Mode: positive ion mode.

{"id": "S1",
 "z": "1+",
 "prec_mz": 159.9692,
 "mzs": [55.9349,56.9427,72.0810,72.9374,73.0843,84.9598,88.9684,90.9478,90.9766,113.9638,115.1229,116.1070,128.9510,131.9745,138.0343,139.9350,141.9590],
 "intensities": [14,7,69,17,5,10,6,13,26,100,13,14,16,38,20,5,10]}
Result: Reads as inorganic or metal-containing ion. RT = 3.8 min

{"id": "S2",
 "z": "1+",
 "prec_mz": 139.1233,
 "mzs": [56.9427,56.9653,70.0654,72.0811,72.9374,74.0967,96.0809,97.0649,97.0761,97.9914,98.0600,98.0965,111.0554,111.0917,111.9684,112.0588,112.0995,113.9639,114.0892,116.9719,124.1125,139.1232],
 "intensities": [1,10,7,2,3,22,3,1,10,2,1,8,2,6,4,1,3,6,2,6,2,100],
 "ann": ["","","C4H8N+ loss of C4H7N","C4H10N+ loss of C4H5N","","C4H12N+ loss of C4H3N","C6H10N+ loss of C2H5N","","C5H9N2+ loss of C3H6","","","C6H12N+ loss of C2H3N","","C6H11N2+ loss of C2H4","","","","","","","","precursor"]}
Result: Ion formula probably C8H15N2+. The call may need more than this one scan. RT = 4.1 min

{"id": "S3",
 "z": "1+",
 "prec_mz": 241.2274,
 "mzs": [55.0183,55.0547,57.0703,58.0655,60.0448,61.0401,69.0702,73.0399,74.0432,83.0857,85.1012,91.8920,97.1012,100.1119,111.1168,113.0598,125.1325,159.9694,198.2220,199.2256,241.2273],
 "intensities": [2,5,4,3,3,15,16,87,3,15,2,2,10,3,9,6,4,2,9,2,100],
 "ann": ["","C4H7+","C4H9+","","","","C5H9+","C2H5N2O+","","C6H11+","","","C7H13+","","C8H15+","","C9H17+","","C13H28N+ loss of HNCO","","precursor"]}
Result: Ion C14H29N2O+, likely [M+H]+ of C14H28N2O; structure open. RT = 4.2 min.
Ranked candidates for C14H28N2O [M+H]+: 4-undecylimidazolidin-2-one, CCCCCCCCCCCC1CNC(=O)N1 0.08; 5,5-dipentyl-1,3-diazinan-2-one, CCCCCC1(CCCCC)CNC(=O)NC1 0.07; 4,5,6-tri(propan-2-yl)-1,3-diazepan-2-one, CC(C)C1CNC(=O)NC(C(C)C)C1C(C)C 0.04; CCCCCC1(CCCCC)CCNC(=O)N1 (in silico) 0.03; something else 0.78

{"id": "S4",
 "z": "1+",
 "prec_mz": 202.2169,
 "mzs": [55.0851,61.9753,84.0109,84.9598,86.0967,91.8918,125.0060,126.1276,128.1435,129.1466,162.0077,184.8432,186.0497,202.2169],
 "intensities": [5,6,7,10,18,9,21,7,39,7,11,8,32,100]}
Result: Composition C12H28NO+; not identified further. This scan alone may not settle the call. RT = 3.8 min

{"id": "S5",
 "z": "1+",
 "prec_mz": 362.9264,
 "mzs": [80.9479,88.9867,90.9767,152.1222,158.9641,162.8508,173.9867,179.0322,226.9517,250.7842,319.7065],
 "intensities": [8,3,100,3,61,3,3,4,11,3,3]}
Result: Reads as salt cluster ion (C5H5O10Na6+). RT = 4.2 min

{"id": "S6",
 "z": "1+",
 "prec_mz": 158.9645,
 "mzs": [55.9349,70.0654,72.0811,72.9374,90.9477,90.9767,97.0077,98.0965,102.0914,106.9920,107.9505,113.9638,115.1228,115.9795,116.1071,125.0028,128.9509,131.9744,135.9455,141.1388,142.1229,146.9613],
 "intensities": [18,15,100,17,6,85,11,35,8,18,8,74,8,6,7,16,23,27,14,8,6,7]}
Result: Reads as inorganic or metal-containing ion. This scan alone may not settle the call. RT = 4.0 min

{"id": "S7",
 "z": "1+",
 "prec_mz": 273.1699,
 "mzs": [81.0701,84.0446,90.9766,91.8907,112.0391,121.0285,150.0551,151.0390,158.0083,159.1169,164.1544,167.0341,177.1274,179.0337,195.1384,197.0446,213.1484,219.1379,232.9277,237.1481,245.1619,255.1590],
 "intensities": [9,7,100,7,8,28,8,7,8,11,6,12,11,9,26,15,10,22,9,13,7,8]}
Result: Ion formula probably C14H25O5+. Some main peaks are unassigned, so the spectrum may be mixed. RT = 3.8 min

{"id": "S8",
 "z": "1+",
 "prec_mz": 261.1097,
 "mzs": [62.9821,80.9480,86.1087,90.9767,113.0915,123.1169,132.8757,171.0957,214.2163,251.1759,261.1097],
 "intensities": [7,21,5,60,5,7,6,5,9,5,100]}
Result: Reads as inorganic or metal-containing ion. RT = 3.8 min

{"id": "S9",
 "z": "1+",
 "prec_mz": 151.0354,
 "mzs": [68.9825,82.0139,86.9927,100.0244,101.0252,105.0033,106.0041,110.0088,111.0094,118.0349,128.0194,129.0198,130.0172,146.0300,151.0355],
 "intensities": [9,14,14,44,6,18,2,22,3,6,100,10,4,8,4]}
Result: Reads as magnesium adduct ion (MgC5H7N2O2+). RT = 3.8 min

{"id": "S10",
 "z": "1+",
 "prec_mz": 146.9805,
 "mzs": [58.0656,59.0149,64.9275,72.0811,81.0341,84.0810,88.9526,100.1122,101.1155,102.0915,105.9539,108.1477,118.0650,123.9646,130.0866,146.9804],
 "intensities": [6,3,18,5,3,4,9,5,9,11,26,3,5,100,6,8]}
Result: Reads as inorganic or metal-containing ion. RT = 4.2 min

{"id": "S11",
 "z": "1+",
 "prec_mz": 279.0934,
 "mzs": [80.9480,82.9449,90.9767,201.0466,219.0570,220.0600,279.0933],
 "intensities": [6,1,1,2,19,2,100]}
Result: Ion formula probably C18H16OP+. RT = 4.2 min

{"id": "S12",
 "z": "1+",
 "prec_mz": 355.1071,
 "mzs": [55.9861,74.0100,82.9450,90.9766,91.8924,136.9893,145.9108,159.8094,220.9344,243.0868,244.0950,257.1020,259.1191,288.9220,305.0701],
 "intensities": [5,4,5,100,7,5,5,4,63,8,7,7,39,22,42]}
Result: Composition C14H19N4O5S+; not identified further. This scan alone may not settle the call. Some main peaks are unassigned, so the spectrum may be mixed. RT = 3.8 min

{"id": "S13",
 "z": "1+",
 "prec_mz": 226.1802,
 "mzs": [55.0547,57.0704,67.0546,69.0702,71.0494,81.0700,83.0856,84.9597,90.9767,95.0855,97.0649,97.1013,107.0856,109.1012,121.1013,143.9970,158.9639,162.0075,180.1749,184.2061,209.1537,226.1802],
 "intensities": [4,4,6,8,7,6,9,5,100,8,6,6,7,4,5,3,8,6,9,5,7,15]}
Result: Ion formula probably C13H24NO2+. Some main peaks are unassigned, so the spectrum may be mixed. RT = 3.8 min

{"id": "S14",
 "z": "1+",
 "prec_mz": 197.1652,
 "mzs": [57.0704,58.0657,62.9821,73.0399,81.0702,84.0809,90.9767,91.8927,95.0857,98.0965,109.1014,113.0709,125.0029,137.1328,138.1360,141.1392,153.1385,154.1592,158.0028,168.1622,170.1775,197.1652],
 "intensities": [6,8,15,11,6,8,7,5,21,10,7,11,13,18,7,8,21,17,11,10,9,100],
 "ann": ["C4H9+","C3H8N+","","C2H5N2O+","C6H9+","C5H10N+","","","C7H11+","C6H12N+ loss of C5H9NO","C8H13+ loss of C3H8N2O","C5H9N2O+ loss of C6H12","","C10H17+ loss of CH4N2O","","C8H17N2+ loss of C3H4O","C9H17N2+ loss of C2H4O","C10H20N+ loss of HNCO","","","","precursor"]}
Result: Ion formula probably C11H21N2O+. RT = 3.8 min.
Ranked candidates for C11H20N2O [M+H]+: CC(C)=CCCC(C)=CCNC(N)=O (in silico) 0.15; something else 0.85

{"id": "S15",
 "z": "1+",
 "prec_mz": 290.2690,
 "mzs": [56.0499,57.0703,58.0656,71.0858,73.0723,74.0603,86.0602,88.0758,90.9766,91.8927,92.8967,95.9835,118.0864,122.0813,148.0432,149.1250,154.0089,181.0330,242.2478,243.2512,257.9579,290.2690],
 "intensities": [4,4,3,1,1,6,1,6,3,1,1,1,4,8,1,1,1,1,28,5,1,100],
 "ann": ["C3H6N+","C4H9+","C3H8N+","C5H11+","","C3H8NO+","","C4H10NO+","","","","","C5H12NO2+","C4H12NO3+","","","","","C15H32NO+ loss of CH4O2","","","precursor"]}
Result: Ion C16H36NO3+, likely [M+H]+ of C16H35NO3; structure open. Likely class: Organonitrogen compounds. RT = 4.3 min.
Ranked candidates for C16H35NO3 [M+H]+: N,N-bis(2-hydroxyethyl)dodecan-1-amine oxide, CCCCCCCCCCCC[N+]([O-])(CCO)CCO 0.49; something else 0.51

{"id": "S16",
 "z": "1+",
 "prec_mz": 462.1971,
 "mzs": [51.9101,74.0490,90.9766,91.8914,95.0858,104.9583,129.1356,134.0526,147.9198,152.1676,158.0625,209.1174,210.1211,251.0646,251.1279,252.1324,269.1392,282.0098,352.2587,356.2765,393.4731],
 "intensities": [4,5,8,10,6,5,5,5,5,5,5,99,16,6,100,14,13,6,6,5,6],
 "ann": ["","","","","C7H11+","","","","","","","C12H17O3+","","","C14H19O4+","","C14H21O5+","C7H8NO11+","","",""]}
Result: Ion formula probably C20H32NO11+. This scan alone may not settle the call. RT = 4.0 min

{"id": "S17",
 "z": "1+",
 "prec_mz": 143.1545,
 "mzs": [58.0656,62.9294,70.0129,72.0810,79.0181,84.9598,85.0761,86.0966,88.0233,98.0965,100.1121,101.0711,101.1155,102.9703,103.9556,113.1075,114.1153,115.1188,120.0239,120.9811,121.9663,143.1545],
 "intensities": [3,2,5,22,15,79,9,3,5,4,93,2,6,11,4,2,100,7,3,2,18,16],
 "ann": ["","","","C4H10N+ loss of C4H9N","","","C4H9N2+ loss of C4H10","","","C6H12N+ loss of C2H7N","C6H14N+ loss of C2H5N","","","","","","","","","","","precursor"]}
Result: Ion C8H19N2+, likely [M+H]+ of C8H18N2; structure open. RT = 4.0 min

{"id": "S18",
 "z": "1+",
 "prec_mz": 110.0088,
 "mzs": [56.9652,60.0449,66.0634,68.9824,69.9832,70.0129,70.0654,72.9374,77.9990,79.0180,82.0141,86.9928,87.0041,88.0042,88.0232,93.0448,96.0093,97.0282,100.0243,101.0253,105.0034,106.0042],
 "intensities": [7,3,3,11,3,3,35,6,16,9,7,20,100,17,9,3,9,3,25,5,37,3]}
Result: Reads as magnesium adduct ion (MgC3H4NO2+). RT = 4.2 min

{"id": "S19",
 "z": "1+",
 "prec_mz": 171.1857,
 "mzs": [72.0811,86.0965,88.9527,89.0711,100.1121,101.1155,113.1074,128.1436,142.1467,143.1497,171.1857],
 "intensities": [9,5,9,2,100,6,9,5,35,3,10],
 "ann": ["C4H10N+ loss of C6H13N","C5H12N+ loss of C5H11N","","","C6H14N+ loss of C4H9N","","C6H13N2+ loss of C4H10","C8H18N+ loss of C2H5N","","","precursor"]}
Result: Ion C10H23N2+, likely [M+H]+ of C10H22N2; structure open. RT = 4.2 min.
Ranked candidates for C10H22N2 [M+H]+: N,N,N',N'-tetraethylethene-1,2-diamine, CCN(C=CN(CC)CC)CC 0.17; something else 0.83

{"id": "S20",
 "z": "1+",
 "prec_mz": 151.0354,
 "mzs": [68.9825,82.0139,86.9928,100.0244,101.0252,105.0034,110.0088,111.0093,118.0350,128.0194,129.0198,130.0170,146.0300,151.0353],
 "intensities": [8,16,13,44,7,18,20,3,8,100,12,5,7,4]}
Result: Reads as magnesium adduct ion (MgC5H7N2O2+). RT = 4.1 min

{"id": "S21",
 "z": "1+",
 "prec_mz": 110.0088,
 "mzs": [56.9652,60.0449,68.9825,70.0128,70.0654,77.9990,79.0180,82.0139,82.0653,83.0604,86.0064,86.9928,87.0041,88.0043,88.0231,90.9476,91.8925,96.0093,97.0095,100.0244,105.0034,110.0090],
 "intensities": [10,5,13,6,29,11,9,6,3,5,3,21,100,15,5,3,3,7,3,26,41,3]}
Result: Reads as magnesium adduct ion (MgC3H4NO2+). RT = 3.9 min

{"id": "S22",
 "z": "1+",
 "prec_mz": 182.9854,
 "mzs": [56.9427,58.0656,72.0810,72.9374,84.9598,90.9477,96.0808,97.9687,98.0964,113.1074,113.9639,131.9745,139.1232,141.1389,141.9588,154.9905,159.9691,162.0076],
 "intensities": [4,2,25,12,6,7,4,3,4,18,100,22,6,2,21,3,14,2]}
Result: Reads as inorganic or metal-containing ion. RT = 4.1 min

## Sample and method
Sample origin: Homo sapiens
Acquired on: Q Exactive
Study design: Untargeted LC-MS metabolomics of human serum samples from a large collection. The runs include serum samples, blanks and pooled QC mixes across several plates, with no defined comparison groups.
Material: serum
Data set: U19 T1000 Serum Untargeted Metabolomics
